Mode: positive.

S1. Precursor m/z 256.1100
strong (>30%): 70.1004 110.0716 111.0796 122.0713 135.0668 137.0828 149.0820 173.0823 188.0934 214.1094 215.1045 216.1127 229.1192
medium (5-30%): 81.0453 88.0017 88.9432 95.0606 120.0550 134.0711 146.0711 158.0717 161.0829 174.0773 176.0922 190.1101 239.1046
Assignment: Small ions: 95.0606 C5H7N2+, 81.0453 C4H5N2+. RT = 11.7 min

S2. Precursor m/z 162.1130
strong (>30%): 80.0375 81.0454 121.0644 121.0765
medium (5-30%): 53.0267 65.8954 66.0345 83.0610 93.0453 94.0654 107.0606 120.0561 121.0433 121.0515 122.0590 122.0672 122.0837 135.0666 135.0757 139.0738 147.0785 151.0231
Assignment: Best ion formula, uncertain: C7H16NO3+. The call may need more than this one scan. Much of the strong signal is not assigned to this ion. RT = 11.7 min

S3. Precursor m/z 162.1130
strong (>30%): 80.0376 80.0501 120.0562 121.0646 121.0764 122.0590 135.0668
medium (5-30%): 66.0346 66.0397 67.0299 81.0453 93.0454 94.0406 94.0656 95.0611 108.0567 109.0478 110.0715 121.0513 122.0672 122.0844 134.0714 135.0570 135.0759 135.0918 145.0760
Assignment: Best ion formula, uncertain: C7H16NO3+. The call may need more than this one scan. Much of the strong signal is not assigned to this ion. RT = 11.7 min

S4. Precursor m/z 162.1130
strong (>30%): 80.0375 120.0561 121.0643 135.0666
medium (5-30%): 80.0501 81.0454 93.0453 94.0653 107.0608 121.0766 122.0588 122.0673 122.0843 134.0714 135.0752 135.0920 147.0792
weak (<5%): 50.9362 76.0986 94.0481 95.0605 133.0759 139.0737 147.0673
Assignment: Best ion formula, uncertain: C7H16NO3+. The call may need more than this one scan. Much of the strong signal is not assigned to this ion. RT = 11.7 min

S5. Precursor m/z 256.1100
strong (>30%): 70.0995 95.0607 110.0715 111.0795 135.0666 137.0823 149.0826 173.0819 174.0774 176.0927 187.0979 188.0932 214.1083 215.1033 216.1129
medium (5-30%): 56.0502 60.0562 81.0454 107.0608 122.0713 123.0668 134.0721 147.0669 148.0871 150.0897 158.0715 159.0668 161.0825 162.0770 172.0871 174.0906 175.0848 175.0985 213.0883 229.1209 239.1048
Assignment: Small ions: 95.0607 C5H7N2+, 81.0454 C4H5N2+, 56.0502 C3H6N+. RT = 11.7 min

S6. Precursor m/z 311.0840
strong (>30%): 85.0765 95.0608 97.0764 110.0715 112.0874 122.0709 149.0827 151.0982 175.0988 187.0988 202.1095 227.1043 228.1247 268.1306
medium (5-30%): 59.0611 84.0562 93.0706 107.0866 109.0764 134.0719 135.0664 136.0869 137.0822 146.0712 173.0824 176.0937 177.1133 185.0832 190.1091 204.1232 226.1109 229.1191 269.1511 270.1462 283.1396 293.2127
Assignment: Small ions: 122.0709 C6H8N3+, 109.0764 C6H9N2+, 107.0866 C8H11+, 97.0764 C5H9N2+, 95.0608 C5H7N2+, 93.0706 C7H9+, 85.0765 C4H9N2+, 59.0611 C2H7N2+. RT = 11.6 min

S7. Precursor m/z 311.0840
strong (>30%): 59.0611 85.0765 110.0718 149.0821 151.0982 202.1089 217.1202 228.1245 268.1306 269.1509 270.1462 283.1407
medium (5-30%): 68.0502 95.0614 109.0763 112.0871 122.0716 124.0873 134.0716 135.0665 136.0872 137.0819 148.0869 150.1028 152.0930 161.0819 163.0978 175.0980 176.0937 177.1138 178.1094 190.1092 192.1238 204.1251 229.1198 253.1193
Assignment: Small ions: 109.0763 C6H9N2+, 95.0614 C5H7N2+, 85.0765 C4H9N2+, 68.0502 C4H6N+, 59.0611 C2H7N2+. RT = 11.6 min

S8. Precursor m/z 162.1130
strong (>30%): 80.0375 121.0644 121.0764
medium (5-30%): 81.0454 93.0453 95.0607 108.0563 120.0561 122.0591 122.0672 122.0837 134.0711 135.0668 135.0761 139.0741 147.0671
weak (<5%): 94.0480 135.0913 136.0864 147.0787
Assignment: Best ion formula, uncertain: C7H16NO3+. The call may need more than this one scan. Much of the strong signal is not assigned to this ion. RT = 11.6 min

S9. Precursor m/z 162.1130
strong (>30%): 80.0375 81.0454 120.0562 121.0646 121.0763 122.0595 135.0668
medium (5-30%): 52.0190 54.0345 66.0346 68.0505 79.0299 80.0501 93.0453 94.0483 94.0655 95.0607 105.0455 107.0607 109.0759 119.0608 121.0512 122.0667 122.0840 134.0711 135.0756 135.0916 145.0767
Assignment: Best ion formula, uncertain: C7H16NO3+. The call may need more than this one scan. Much of the strong signal is not assigned to this ion. RT = 11.6 min

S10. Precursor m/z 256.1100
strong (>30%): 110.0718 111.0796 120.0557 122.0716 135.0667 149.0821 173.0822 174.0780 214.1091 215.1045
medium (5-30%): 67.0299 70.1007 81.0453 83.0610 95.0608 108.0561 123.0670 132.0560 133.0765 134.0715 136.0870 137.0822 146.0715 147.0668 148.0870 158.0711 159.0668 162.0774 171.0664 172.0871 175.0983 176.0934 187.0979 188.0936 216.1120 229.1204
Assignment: Small ions: 95.0608 C5H7N2+, 83.0610 C4H7N2+, 81.0453 C4H5N2+, 67.0299 C3H3N2+. RT = 11.6 min

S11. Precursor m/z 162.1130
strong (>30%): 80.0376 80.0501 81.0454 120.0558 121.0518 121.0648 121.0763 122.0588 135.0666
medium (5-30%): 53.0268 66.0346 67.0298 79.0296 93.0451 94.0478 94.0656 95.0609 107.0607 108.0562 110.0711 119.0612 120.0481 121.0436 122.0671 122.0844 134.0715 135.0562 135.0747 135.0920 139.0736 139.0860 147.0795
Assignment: Best ion formula, uncertain: C7H16NO3+. The call may need more than this one scan. Much of the strong signal is not assigned to this ion. RT = 11.7 min

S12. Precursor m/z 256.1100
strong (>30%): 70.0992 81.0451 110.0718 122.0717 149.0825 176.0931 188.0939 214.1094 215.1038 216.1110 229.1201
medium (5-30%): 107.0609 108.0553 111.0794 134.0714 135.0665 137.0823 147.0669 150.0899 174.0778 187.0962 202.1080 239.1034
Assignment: Reads as magnesium adduct ion (MgC18H16+). RT = 11.7 min

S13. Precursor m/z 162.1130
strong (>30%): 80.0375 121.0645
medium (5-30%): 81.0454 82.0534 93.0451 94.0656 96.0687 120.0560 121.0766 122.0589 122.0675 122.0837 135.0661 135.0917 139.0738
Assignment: Best ion formula, uncertain: C7H16NO3+. The call may need more than this one scan. Much of the strong signal is not assigned to this ion. RT = 11.6 min

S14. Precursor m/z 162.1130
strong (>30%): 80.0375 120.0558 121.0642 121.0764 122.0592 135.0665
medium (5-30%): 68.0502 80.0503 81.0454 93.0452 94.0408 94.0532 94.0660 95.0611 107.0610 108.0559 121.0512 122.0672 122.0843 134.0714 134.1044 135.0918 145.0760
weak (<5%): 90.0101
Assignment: Best ion formula, uncertain: C7H16NO3+. The call may need more than this one scan. Much of the strong signal is not assigned to this ion. RT = 11.7 min

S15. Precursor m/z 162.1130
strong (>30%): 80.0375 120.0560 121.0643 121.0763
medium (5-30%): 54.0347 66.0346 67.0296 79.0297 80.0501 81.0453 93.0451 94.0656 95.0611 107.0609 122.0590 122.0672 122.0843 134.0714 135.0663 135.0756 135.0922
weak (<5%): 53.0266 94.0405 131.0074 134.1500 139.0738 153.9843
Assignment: Best ion formula, uncertain: C7H16NO3+. The call may need more than this one scan. Much of the strong signal is not assigned to this ion. RT = 11.7 min

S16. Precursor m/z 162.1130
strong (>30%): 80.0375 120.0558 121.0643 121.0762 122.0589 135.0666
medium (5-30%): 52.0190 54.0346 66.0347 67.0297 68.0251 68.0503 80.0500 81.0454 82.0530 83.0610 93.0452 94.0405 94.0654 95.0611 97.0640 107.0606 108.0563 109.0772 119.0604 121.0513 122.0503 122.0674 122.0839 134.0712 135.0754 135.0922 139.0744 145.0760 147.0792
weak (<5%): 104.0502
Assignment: Best ion formula, uncertain: C7H16NO3+. The call may need more than this one scan. Much of the strong signal is not assigned to this ion. RT = 11.7 min

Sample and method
Source given for the study: chemicals
Acquired on: Q Exactive Plus
Preparation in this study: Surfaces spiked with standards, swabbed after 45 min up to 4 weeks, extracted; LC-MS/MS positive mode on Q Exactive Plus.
Dose: 50 uM
Material: phenylacetyl L-glutamine
Setting: Floor surface
Time: 10080 min
Data set: Swabbing Project Massive Documents data
Accession: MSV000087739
